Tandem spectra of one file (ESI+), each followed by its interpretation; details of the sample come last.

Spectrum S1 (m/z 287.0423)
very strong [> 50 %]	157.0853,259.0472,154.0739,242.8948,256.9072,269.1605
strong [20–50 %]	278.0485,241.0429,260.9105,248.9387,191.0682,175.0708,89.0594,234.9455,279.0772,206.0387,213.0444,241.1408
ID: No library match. Formula: undetermined. Precursor loses CO to 259.0472. Low-mass fragments fit 89.0594 C4H9O2+. Commonly read as 89.0594 (polyethylene glycol unit), though other structures fit. Retention 73 s.

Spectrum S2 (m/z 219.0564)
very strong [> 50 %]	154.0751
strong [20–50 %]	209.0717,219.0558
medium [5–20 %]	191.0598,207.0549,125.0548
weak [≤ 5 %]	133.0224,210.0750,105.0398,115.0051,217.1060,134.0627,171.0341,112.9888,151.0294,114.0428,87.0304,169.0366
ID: Best ion formula, uncertain: C14H7N2O+. Possibly formed in the source. Much of the strong signal is not assigned to this ion. Retention 50 s.

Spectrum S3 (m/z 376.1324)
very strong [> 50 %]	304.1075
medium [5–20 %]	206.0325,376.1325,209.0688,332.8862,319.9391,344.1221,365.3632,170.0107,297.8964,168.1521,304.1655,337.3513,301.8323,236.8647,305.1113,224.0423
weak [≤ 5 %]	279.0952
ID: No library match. Candidate ion formulas, none certain: C18H22N3O4S+ (score 0.27, explains 62%). Retention 72 s.

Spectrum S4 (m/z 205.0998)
very strong [> 50 %]	188.0707 [C11H10NO2+]
medium [5–20 %]	205.0975 [C11H13N2O2+ (precursor)],146.0605 [C9H8NO+],189.0779,132.0820 [C9H10N+]
weak [≤ 5 %]	144.0821,159.0914,147.0629,114.0563,186.0774,130.0678,115.0585,170.0615
ID: Likely Tryptophan, NC(Cc1c[nH]c2ccccc12)C(=O)O (C11H12N2O2, [M+H]+). Class: Indoles and derivatives. Confidence 0.82. Retention 65 s.
Ranked candidates for C11H12N2O2 [M+H]+: Tryptophan, NC(Cc1c[nH]c2ccccc12)C(=O)O: 0.82 | other: 0.18

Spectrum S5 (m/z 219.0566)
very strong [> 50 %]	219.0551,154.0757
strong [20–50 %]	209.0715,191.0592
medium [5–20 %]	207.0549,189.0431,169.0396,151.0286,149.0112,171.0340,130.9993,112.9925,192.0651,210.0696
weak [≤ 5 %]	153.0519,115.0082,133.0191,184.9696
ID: Probably not a sample metabolite as such: calcium adduct ion, CaC7H15O5+. This scan alone may not settle the call. Confidence 0.81. Retention 63 s.

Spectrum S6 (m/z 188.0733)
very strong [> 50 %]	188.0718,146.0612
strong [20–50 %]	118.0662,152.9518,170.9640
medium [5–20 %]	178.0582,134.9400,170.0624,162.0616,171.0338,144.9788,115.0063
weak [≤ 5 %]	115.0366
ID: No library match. Formula: undetermined. Precursor loses H2O to 170.0624, C2H2O to 146.0612. Retention 65 s.

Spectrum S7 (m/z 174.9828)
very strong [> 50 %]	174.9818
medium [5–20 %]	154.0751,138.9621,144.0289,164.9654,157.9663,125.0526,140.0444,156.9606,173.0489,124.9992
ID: Likely inorganic or metal-containing ion. This scan alone may not settle the call. Confidence 0.76. Retention 72 s.

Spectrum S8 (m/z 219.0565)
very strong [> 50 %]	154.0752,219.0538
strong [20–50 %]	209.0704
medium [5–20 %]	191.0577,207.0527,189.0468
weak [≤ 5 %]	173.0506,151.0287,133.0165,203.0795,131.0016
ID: Best ion formula, uncertain: C14H7N2O+. This ion alone may not settle the call. Much of the strong signal is not assigned to this ion. Retention 62 s.

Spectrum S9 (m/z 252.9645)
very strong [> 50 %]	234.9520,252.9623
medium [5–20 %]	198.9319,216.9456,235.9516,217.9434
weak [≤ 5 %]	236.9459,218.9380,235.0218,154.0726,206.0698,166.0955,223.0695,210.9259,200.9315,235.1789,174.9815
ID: Likely inorganic or metal-containing ion. Confidence 0.80. Retention 61 s.

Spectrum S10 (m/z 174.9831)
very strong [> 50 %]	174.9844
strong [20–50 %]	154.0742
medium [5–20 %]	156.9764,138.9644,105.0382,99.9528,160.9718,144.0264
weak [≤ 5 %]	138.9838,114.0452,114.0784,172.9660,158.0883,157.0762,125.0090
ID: Likely inorganic or metal-containing ion. This scan alone may not settle the call. Confidence 0.77. Retention 70 s.

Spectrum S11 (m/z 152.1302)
very strong [> 50 %]	135.1016 [C6H15O3+]
strong [20–50 %]	117.0911 [C6H13O2+],105.0391,114.0449
medium [5–20 %]	134.0616,133.0179,115.0083,125.0032,99.0835,136.1072,96.0339
weak [≤ 5 %]	118.0916,112.9915,152.1296 [C6H18NO3+ (precursor)],87.0268,133.0523,105.0155,131.0003
ID: Ion C6H18NO3+, likely [M+NH4]+ of C6H14O3; structure open. This scan alone may not settle the call. Confidence 0.76. Retention 57 s.
Ranked candidates for C6H14O3 [M+NH4]+: 1,1'-oxydi-2-propanol, CC(O)COCC(C)O: 0.12 | poly(propylene glycol) macromolecule, CC(O)COC(C)CO: 0.09 | 3-(3-hydroxypropoxy)propan-1-ol, OCCCOCCCO: 0.05 | other: 0.74

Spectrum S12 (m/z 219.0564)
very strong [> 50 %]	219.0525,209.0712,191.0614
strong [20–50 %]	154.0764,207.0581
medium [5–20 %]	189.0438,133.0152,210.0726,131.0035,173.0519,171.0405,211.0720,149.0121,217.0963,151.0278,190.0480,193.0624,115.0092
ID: Likely metal adduct ion. Confidence 0.69. Retention 69 s.

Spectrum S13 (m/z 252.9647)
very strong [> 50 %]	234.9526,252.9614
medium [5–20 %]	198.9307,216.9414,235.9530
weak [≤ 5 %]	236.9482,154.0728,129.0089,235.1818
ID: Likely inorganic or metal-containing ion. Confidence 0.80. Retention 47 s.

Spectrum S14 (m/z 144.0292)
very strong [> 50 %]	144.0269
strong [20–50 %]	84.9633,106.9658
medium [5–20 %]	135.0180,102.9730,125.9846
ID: Likely inorganic or metal-containing ion. This scan alone may not settle the call. Confidence 0.76. Retention 61 s.

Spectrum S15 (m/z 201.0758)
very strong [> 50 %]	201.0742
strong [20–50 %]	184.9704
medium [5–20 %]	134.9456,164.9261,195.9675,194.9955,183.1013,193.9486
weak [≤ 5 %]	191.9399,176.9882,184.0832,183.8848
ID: Likely inorganic or metal-containing ion. This scan alone may not settle the call. Confidence 0.75. Retention 69 s.

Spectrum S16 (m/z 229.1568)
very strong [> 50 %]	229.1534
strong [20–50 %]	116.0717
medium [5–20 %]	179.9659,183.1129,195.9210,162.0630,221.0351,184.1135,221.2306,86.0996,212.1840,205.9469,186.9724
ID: Ion formula C11H21N2O3+; adduct and structure open. This scan alone may not settle the call. Retention 68 s.

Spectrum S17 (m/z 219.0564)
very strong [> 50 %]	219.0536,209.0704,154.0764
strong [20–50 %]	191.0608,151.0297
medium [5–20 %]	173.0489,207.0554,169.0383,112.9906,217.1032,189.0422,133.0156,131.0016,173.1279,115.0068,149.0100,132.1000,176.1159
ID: Best ion formula, uncertain: C14H7N2O+. This ion alone may not settle the call. Retention 47 s.

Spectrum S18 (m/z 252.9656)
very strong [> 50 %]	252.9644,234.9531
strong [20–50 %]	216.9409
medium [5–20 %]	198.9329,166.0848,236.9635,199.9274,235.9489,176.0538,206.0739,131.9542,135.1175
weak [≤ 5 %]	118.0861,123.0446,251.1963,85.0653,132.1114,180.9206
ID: Likely inorganic or metal-containing ion. Confidence 0.80. Retention 60 s.

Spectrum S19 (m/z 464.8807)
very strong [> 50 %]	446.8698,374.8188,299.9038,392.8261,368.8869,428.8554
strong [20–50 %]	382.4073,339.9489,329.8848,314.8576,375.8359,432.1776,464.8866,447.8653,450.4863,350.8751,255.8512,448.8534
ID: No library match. Formula: undetermined. Precursor loses H2O to 446.8698. Retention 72 s.

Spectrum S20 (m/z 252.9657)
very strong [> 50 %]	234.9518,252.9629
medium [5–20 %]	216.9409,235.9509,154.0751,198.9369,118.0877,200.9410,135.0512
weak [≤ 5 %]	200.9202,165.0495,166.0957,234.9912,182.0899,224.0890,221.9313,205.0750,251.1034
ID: Likely inorganic or metal-containing ion. Confidence 0.80. Retention 58 s.

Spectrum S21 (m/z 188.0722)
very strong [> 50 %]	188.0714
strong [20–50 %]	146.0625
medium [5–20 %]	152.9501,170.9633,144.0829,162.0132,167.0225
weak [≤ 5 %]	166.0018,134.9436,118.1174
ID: Ion formula C11H10NO2+; adduct and structure open. This scan alone may not settle the call. Retention 64 s.

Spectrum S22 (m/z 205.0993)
very strong [> 50 %]	188.0709 [C11H10NO2+]
medium [5–20 %]	205.0965 [C11H13N2O2+ (precursor)],146.0601 [C9H8NO+],189.0742,162.0785,159.0943
weak [≤ 5 %]	187.1198,139.0518 [C6H7N2O2+],154.0712,115.0494,187.0952,114.0540,86.0590,146.9969,189.8524,189.0951,165.0478,130.0621
ID: Likely Tryptophan, NC(Cc1c[nH]c2ccccc12)C(=O)O (C11H12N2O2, [M+H]+). Class: Indoles and derivatives. Confidence 0.72. Retention 61 s.
Ranked candidates for C11H12N2O2 [M+H]+: Tryptophan, NC(Cc1c[nH]c2ccccc12)C(=O)O: 0.72 | 2-(1H-indol-3-ylmethylamino)acetic acid, O=C(O)CNCc1c[nH]c2ccccc12: 0.05 | other: 0.23

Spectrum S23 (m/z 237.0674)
very strong [> 50 %]	237.0650 [C14H9N2O2+ (precursor)]
strong [20–50 %]	219.0547
medium [5–20 %]	209.0701 [C13H9N2O+],191.0595 [C13H7N2+]
weak [≤ 5 %]	207.0547 [C13H7N2O+],189.0444,220.0587,151.0293,133.0157,115.0092,173.0488,102.0972,149.0110,112.9894,171.0333,192.0614,169.0392,176.0717
ID: Ion C14H9N2O2+, likely [M+H]+ of C14H8N2O2; structure open. This scan alone may not settle the call. Confidence 0.79. Retention 50 s.
Ranked candidates for C14H8N2O2 [M+H]+: O=c1[nH]c2cc3c4c(cccc4c2[nH]c1=O)C=C3: 0.20 | O=c1ccc2nc(O)cc3c4ccccc4n1c23: 0.08 | O=c1cccc(C#CC#Cc2cccc(=O)[nH]2)[nH]1: 0.06 | other: 0.66

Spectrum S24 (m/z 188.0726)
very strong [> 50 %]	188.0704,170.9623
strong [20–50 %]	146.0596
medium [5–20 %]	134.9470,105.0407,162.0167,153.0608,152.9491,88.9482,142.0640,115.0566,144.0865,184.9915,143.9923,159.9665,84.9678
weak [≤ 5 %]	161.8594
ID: Best ion formula, uncertain: C11H10NO2+. This scan alone may not settle the call. Retention 68 s.

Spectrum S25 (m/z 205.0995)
very strong [> 50 %]	188.0714 [C11H10NO2+]
strong [20–50 %]	146.0599 [C9H8NO+]
medium [5–20 %]	170.0627,144.0786,189.0746,147.0661
weak [≤ 5 %]	86.0629,165.0294,132.0839,186.0778,159.0931,144.0417,86.0520,114.0861,188.9740,143.0724,118.0672,189.0418
ID: Tentatively Tryptophan, NC(Cc1c[nH]c2ccccc12)C(=O)O (C11H12N2O2, [M+H]+). This scan alone may not settle the call. Confidence 0.55. Retention 62 s.
Ranked candidates for C11H12N2O2 [M+H]+: Tryptophan, NC(Cc1c[nH]c2ccccc12)C(=O)O: 0.55 | 2-(1H-indol-3-ylmethylamino)acetic acid, O=C(O)CNCc1c[nH]c2ccccc12: 0.14 | other: 0.31

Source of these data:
Organism: Homo sapiens
MS platform: maXis
Method: C18 reverse phase, ESI positive, maXis
Extract: ethanol-water 1:1
Material: facial skin swab
Clinical group: healthy
Data set: Shiseido skin samples
Tags: skin, beauty products
